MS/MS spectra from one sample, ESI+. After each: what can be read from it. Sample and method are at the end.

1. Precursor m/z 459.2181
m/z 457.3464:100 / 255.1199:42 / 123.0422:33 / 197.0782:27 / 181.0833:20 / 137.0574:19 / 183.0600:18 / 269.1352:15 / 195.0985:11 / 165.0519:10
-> Likely magnesium adduct ion: MgC16H38N3O8Cl+. (p = 0.85). Retention 466 s.

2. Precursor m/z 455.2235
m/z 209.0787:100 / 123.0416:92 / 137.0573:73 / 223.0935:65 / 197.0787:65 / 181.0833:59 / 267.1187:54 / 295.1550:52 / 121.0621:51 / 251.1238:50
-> Likely formula C21H36O9 ([M+Na]+, ion C21H36NaO9+). (p = 0.81). Retention 504 s.
Peak assignments: 295.1550 C16H23O5+ (C5H13NaO4 lost); 223.0935 C10H16NaO4+; 121.0621 C6H10NaO+

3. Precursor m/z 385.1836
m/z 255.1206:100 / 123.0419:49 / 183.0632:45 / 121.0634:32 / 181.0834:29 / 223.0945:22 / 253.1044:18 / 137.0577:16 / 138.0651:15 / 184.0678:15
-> Best ion formula, uncertain: C17H30NaO8+. (p = 0.60). Retention 522 s.
Peak assignments: 255.1206 C11H20NaO5+ (C6H10O3 lost); 253.1044 C11H18NaO5+ (C6H12O3 lost); 223.0945 C10H16NaO4+ (C7H14O4 lost); 183.0632 C7H12NaO4+; 121.0634 C6H10NaO+

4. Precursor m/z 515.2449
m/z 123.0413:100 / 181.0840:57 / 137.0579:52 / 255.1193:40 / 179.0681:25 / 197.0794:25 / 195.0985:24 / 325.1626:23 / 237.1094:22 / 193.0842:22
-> Best ion formula, uncertain: C23H40NaO11+. A better scan would help confirm this. (p = 0.72). Retention 467 s.
Peak assignments: 325.1626 C15H26NaO6+ (C8H14O5 lost); 193.0842 C9H14NaO3+; 179.0681 C8H12NaO3+

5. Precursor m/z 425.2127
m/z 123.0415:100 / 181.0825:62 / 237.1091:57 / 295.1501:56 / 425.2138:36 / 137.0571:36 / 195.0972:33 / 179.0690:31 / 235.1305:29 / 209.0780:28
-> Likely formula C20H34O8 ([M+Na]+, ion C20H34NaO8+). (p = 0.89). Retention 501 s.
Peak assignments: 425.2138 precursor; 295.1501 C14H24NaO5+ (C6H10O3 lost); 235.1305 C12H20NaO3+ (C8H14O5 lost); 179.0690 C8H12NaO3+

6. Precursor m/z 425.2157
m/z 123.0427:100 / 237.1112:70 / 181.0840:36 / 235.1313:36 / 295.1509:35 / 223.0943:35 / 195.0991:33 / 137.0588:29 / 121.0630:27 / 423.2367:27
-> Best ion formula, uncertain: C20H34NaO8+. A better scan would help confirm this. (p = 0.74). Retention 460 s.
Peak assignments: 295.1509 C14H24NaO5+ (C6H10O3 lost); 235.1313 C12H20NaO3+ (C8H14O5 lost); 223.0943 C10H16NaO4+; 121.0630 C6H10NaO+

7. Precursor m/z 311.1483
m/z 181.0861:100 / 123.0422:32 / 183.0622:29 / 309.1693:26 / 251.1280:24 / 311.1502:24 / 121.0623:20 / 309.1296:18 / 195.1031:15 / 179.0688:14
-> Best ion formula, uncertain: C14H24NaO6+. The call may need more than this one scan. (p = 0.62). Retention 490 s.
Peak assignments: 311.1502 precursor; 251.1280 C14H19O4+ (H5NaO2 lost); 183.0622 C7H12NaO4+ (C7H12O2 lost); 179.0688 C8H12NaO3+ (C6H12O3 lost); 121.0623 C6H10NaO+ (C8H14O5 lost)

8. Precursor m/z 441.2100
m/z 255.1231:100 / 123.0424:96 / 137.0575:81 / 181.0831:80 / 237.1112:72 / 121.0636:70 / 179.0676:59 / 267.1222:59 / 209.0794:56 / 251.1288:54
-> Best ion formula, uncertain: C20H34NaO9+. A better scan would help confirm this. (p = 0.70). Retention 506 s.
Peak assignments: 255.1231 C13H19O5+ (C7H15NaO4 lost); 251.1288 C14H19O4+ (C6H15NaO5 lost); 179.0676 C8H12NaO3+; 121.0636 C6H10NaO+

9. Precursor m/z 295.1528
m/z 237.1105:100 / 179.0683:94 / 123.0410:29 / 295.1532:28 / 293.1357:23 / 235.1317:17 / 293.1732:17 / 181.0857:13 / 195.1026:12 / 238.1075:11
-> Best ion formula, uncertain: C14H24NaO5+. (p = 0.80). Retention 449 s.
Ranked candidates for C14H24O5 [M+Na]+: 1,2-bis[(4S)-2,2-dimethyl-1,3-dioxolan-4-yl]but-3-en-2-ol, C=CC(O)(CC1COC(C)(C)O1)C1COC(C)(C)O1, p=16%; something else, p=84%
Peak assignments: 295.1532 precursor; 235.1317 C12H20NaO3+ (C2H4O2 lost); 179.0683 C8H12NaO3+ (C6H12O2 lost)

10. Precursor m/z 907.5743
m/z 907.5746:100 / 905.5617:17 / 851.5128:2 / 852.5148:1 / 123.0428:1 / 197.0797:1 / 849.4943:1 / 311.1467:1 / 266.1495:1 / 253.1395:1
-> Best ion formula, uncertain: C48H84NaO14+. A better scan would help confirm this. Retention 443 s.

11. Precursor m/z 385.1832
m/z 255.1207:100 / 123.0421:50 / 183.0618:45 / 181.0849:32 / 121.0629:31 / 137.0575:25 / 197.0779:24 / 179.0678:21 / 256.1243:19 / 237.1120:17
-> Best ion formula, uncertain: C17H30NaO8+. (p = 0.60). Retention 477 s.
Peak assignments: 255.1207 C11H20NaO5+ (C6H10O3 lost); 183.0618 C7H12NaO4+; 179.0678 C8H12NaO3+; 121.0629 C6H10NaO+

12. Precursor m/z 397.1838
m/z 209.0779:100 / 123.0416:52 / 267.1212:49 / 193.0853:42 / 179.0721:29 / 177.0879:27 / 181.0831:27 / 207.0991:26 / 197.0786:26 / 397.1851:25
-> Likely formula C18H30O8 ([M+Na]+, ion C18H30NaO8+). A better scan would help confirm this. (p = 0.83). Retention 435 s.
Peak assignments: 397.1851 precursor; 267.1212 C12H20NaO5+ (C6H10O3 lost); 207.0991 C10H16NaO3+ (C8H14O5 lost); 179.0721 C10H11O3+; 177.0879 C9H14NaO2+

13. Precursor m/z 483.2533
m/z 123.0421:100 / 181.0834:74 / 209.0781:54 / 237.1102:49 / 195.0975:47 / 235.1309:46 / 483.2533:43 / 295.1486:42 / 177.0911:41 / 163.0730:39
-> Best ion formula, uncertain: C23H40NaO9+. A better scan would help confirm this. (p = 0.67). Retention 502 s.
Peak assignments: 483.2533 precursor; 235.1309 C12H20NaO3+; 177.0911 C11H13O2+; 163.0730 C8H12NaO2+

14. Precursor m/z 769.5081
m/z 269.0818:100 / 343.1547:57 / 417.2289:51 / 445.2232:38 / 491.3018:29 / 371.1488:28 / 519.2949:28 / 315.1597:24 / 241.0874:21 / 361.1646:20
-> Best ion formula, uncertain: C42H73O12+. This ion alone may not settle the call. (p = 0.52). Retention 428 s.
Peak assignments: 491.3018 C28H43O7+; 417.2289 C24H33O6+; 371.1488 C21H23O6+; 361.1646 C20H25O6+; 343.1547 C20H23O5+; 315.1597 C19H23O4+; 269.0818 C16H13O4+; 241.0874 C15H13O3+

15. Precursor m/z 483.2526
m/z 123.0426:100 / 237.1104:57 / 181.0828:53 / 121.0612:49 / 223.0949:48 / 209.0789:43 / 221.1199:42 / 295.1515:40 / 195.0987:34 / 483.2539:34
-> Best ion formula, uncertain: C23H40NaO9+. A better scan would help confirm this. (p = 0.61). Retention 466 s.
Peak assignments: 483.2539 precursor; 295.1515 C14H24NaO5+ (C9H16O4 lost); 223.0949 C10H16NaO4+

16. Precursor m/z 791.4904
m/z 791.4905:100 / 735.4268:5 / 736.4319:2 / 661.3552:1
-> Best ion formula, uncertain: C42H72NaO12+. A better scan would help confirm this. (p = 0.74). Retention 428 s.
Peak assignments: 791.4905 precursor; 735.4268 C38H64NaO12+ (C4H8 lost); 661.3552 C34H54NaO11+ (C8H18O lost)

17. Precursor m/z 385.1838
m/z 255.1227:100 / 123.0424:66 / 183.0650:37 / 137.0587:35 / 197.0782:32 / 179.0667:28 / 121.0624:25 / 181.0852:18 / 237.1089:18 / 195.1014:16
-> Best ion formula, uncertain: C17H30NaO8+. (p = 0.60). Retention 441 s.
Peak assignments: 183.0650 C9H11O4+; 121.0624 C6H10NaO+

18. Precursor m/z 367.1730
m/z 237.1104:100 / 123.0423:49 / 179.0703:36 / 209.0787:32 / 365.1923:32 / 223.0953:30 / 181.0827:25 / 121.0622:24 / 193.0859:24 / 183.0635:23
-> Best ion formula, uncertain: C17H28NaO7+. The call may need more than this one scan. (p = 0.68). Retention 526 s.
Peak assignments: 193.0859 C11H13O3+ (C6H15NaO4 lost); 183.0635 C7H12NaO4+ (C10H16O3 lost); 179.0703 C10H11O3+ (C7H17NaO4 lost); 121.0622 C6H10NaO+

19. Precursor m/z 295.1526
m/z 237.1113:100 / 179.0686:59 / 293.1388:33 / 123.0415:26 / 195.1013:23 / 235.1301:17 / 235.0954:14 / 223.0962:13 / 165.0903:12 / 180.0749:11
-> Best ion formula, uncertain: C14H24NaO5+. (p = 0.80). Retention 486 s.
Ranked candidates for C14H24O5 [M+Na]+: 1,2-bis[(4S)-2,2-dimethyl-1,3-dioxolan-4-yl]but-3-en-2-ol, C=CC(O)(CC1COC(C)(C)O1)C1COC(C)(C)O1, p=16%; something else, p=84%
Peak assignments: 235.1301 C12H20NaO3+ (C2H4O2 lost); 235.0954 C11H16NaO4+ (C3H8O lost); 179.0686 C8H12NaO3+ (C6H12O2 lost); 165.0903 C10H13O2+ (C4H11NaO3 lost)

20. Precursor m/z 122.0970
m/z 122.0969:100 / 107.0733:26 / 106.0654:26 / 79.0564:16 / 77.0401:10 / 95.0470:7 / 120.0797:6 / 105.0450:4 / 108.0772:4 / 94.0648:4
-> Likely formula C8H11N ([M+H]+, ion C8H12N+). A better scan would help confirm this. (p = 0.82). Retention 427 s.
Ranked candidates for C8H11N [M+H]+: 2,4,6-Trimethylpyridine, Cc1cc(C)nc(C)c1, p=17%; 3,5-Xylidine, Cc1cc(C)cc(N)c1, p=3%; 2,3-Xylidine, Cc1cccc(N)c1C, p=3%; 2,4-Dimethylaniline, Cc1ccc(N)c(C)c1, p=3%; something else, p=74%
Peak assignments: 122.0969 precursor; 107.0733 C7H9N+•; 106.0654 C7H8N+ (CH4 lost); 94.0648 C6H8N+ (C2H4 lost)

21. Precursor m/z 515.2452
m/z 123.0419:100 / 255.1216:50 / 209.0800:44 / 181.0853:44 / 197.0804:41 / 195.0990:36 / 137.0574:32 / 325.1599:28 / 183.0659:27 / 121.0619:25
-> Best ion formula, uncertain: C21H35N6O9+. The call may need more than this one scan. (p = 0.71). Retention 527 s.
Peak assignments: 121.0619 C3H9N2O3+

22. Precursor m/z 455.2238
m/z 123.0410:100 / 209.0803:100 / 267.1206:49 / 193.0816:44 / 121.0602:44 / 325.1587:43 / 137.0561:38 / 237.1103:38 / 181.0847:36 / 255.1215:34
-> Likely formula C21H36O9 ([M+Na]+, ion C21H36NaO9+). A better scan would help confirm this. (p = 0.76). Retention 476 s.
Peak assignments: 267.1206 C12H20NaO5+ (C9H16O4 lost)

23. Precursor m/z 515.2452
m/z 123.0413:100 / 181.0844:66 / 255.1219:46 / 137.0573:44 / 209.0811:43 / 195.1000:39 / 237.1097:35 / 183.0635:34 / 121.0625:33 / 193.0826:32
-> Best ion formula, uncertain: C23H40NaO11+. A better scan would help confirm this. (p = 0.72). Retention 497 s.
Peak assignments: 193.0826 C9H14NaO3+; 183.0635 C7H12NaO4+; 121.0625 C6H10NaO+

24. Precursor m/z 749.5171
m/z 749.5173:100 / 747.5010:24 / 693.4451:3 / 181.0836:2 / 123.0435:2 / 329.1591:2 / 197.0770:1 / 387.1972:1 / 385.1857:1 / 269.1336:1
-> Candidate ion formulas, none certain: C41H74NaO10+, score 0.14. Retention 456 s.

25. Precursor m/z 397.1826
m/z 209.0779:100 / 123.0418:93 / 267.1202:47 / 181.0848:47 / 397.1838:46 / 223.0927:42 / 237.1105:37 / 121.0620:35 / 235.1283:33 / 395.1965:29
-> Likely formula C18H30O8 ([M+Na]+, ion C18H30NaO8+). A better scan would help confirm this. (p = 0.84). Retention 496 s.
Peak assignments: 397.1838 precursor; 267.1202 C12H20NaO5+ (C6H10O3 lost); 121.0620 C6H10NaO+

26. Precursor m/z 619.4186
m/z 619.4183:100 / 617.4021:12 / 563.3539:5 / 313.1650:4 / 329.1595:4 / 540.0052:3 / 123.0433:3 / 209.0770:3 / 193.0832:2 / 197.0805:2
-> Precursor loses C4H8 to 563.3539. Retention 429 s.

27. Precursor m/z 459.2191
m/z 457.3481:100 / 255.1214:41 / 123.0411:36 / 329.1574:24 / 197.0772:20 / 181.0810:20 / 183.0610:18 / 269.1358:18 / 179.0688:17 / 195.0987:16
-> Likely magnesium adduct ion: MgC16H38N3O8Cl+. (p = 0.85). Retention 503 s.

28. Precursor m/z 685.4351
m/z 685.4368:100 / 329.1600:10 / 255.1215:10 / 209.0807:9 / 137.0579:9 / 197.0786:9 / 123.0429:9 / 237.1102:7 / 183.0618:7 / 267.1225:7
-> Ion formula C42H63NaO4P+; adduct and structure open. This ion alone may not settle the call. Retention 520 s.

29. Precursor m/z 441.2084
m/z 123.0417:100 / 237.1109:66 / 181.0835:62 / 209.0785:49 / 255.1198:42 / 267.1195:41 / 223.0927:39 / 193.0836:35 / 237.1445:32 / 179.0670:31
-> Likely formula C20H34O9 ([M+Na]+, ion C20H34NaO9+). A better scan would help confirm this. (p = 0.80). Retention 475 s.
Peak assignments: 267.1195 C12H20NaO5+ (C8H14O4 lost); 255.1198 C11H20NaO5+ (C9H14O4 lost); 193.0836 C9H14NaO3+; 179.0670 C8H12NaO3+

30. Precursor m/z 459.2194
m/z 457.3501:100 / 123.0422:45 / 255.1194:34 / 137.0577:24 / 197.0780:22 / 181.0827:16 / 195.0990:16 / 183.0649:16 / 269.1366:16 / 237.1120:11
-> Likely magnesium adduct ion: MgC16H38N3O8Cl+. (p = 0.85). Retention 525 s.

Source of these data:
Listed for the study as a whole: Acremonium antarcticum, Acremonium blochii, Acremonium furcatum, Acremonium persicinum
MS platform: impact HD
Preparation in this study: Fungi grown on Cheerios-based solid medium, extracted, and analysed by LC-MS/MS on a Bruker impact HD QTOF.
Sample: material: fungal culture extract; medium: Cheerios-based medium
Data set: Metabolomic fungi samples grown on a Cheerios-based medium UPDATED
Tags: Metabolomic, fungi, Microbes, Cheerios
